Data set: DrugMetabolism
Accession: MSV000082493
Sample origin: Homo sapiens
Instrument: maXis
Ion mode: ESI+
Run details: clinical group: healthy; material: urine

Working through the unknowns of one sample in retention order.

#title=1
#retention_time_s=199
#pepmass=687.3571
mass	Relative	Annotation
83.080	6
139.143	5
149.056	5	C7H10NaO2+
199.020	31	C6H8NaO6+
355.172	100
356.174	18
357.182	6
445.141	5
446.134	9
565.167	6
END
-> Ion formula probably C32H56NaO14+. This scan alone may not settle the call. (p = 0.84)

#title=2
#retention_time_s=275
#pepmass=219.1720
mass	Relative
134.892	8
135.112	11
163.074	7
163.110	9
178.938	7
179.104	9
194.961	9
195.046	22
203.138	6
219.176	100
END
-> Ion formula probably C15H23O+. This scan alone may not settle the call.

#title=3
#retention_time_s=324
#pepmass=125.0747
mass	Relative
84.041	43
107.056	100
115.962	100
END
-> Reads as inorganic or metal-containing ion. This scan alone may not settle the call. (p = 0.77)

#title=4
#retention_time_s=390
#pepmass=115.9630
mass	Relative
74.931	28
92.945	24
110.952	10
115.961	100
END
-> Reads as inorganic or metal-containing ion. This scan alone may not settle the call. (p = 0.77)
